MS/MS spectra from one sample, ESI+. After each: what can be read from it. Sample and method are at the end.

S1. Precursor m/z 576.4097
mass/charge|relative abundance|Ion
57.0696|79|C4H9+
87.0436|109|C4H7O2+
89.0592|828|C4H9O2+
107.0698|76|C4H11O3+
121.0643|224|C8H9O+
133.0854|958|C6H13O3+
147.0800|121|C10H11O+
165.0905|421|C10H13O2+
177.1117|265|C8H17O4+
209.1165|195|C12H17O3+
233.1894|515|C16H25O+
259.2051|70|C18H27O+
277.2154|1000|C18H29O2+
321.2417|63|
Tentatively Anapoe-X-114, CC(C)(C)CC(C)(C)c1ccc(OCCOCCOCCOCCOCCOCCOCCOCCO)cc1 (C30H54O9, [M+NH4]+). (p = 0.53). Eluted at 573 s.
Chance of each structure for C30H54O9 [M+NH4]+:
Anapoe-X-114, CC(C)(C)CC(C)(C)c1ccc(OCCOCCOCCOCCOCCOCCOCCOCCO)cc1 (53%)
CCCCCCCCc1ccc(OCCOCCOCCOCCOCCOCCOCCOCCO)cc1 (11%)
other (36%)

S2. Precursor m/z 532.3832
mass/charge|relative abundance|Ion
57.0702|114|C4H9+ (piece *C(C)(C)C)
89.0592|792|
107.0699|68|C4H11O3+ (piece *OCCOCCO)
121.0642|327|C8H9O+
133.0854|1000|
147.0796|137|C10H11O+
165.0905|565|C10H13O2+
177.1115|279|
209.1165|245|C12H17O3+
233.1892|535|C16H25O+ (piece *CCOc1ccc(C(C)(C)CC(C)(C)C)cc1)
259.2039|70|C18H27O+
277.2153|934|C18H29O2+ (piece *CCOCCOc1ccc(C(C)(C)CC(C)(C)C)cc1)
321.2411|76|
403.2315|197|C20H35O8+ (piece *c1ccc(OCCOCCOCCOCCOCCOCCOCCO)cc1)
Likely CC(C)(C)CC(C)(C)c1ccc(OCCOCCOCCOCCOCCOCCOCCO)cc1 (C28H50O8, [M+NH4]+). Likely class: Benzene and substituted derivatives. (p = 0.74). Eluted at 574 s.
Chance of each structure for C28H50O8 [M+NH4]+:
CC(C)(C)CC(C)(C)c1ccc(OCCOCCOCCOCCOCCOCCOCCO)cc1 (74%)
other (26%)

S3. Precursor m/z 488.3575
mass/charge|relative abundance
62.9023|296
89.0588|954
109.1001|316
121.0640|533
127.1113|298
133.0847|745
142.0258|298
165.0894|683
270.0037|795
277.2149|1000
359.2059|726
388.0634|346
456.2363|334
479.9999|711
Composition C26H50NO7+; not identified further. Eluted at 577 s.

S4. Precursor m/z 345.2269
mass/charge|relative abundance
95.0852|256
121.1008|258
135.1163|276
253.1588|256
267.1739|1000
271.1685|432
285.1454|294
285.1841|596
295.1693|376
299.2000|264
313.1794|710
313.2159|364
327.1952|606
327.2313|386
Composition C18H33O6+; not identified further. This scan alone may not settle the call. Eluted at 580 s.

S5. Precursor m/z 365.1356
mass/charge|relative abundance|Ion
95.0855|29|C7H11+
121.1006|22|C9H13+
137.0958|24|C9H13O+
243.0987|94|C13H16NaO3+ (loss of C7H6O2)
287.2390|27|
305.2110|61|
333.2443|22|
365.1370|1000|precursor
Ion formula probably C20H22NaO5+. (p = 0.73). Eluted at 581 s.

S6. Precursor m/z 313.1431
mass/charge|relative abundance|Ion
91.0538|1000|C7H7+
95.0850|110|C7H11+
111.0801|137|C7H11O+
133.1006|102|C10H13+ (loss of C9H8O4)
149.0229|575|C8H5O3+ (loss of C11H16O)
239.1413|136|C17H19O+ (loss of C2H2O3)
239.1796|113|
253.1582|146|
253.1958|107|
263.2008|274|
281.1532|162|
281.1892|205|
285.1841|130|
295.1695|145|
Ion formula probably C19H21O4+. (p = 0.86). Eluted at 586 s.

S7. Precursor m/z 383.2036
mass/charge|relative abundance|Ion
95.0853|13|C7H11+
109.1005|18|C8H13+
267.1195|71|C12H20NaO5+ (loss of C6H12O2)
281.1355|39|C13H22NaO5+ (loss of C5H10O2)
291.2325|13|
301.2157|12|
305.2475|22|
323.2013|12|
327.1408|163|C14H24NaO7+ (loss of C4H8)
333.2437|19|
351.1959|13|
365.2113|13|
365.2485|15|
383.2030|1000|precursor
Tentatively Tributyl citrate, CCCCOC(=O)CC(O)(CC(=O)OCCCC)C(=O)OCCCC (C18H32O7, [M+Na]+). Likely class: Carboxylic acids and derivatives. (p = 0.61). Eluted at 590 s.
Chance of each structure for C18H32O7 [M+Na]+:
Tributyl citrate, CCCCOC(=O)CC(O)(CC(=O)OCCCC)C(=O)OCCCC (61%)
tributan-2-yl 2-hydroxypropane-1,2,3-tricarboxylate, CCC(C)OC(=O)CC(O)(CC(=O)OC(C)CC)C(=O)OC(C)CC (4%)
tris(2-methylpropyl) 2-hydroxypropane-1,2,3-tricarboxylate, CC(C)COC(=O)CC(O)(CC(=O)OCC(C)C)C(=O)OCC(C)C (4%)
other (31%)

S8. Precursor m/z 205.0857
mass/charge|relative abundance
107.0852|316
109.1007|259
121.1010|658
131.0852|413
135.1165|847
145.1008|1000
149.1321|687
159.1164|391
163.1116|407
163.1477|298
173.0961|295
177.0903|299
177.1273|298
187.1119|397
Composition C12H13O3+; not identified further. Eluted at 591 s.

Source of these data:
Instrument: Q Exactive
Study design: Deep (>500 m) Pacific Ocean seawater samples from several sites were analysed for refractory dissolved organic matter by untargeted mass spectrometry. The design is descriptive across sampling sites, with blanks and standards as controls.
Run type: standard
Dataset: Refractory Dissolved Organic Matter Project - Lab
Tags: dissolved organic matter
Accession: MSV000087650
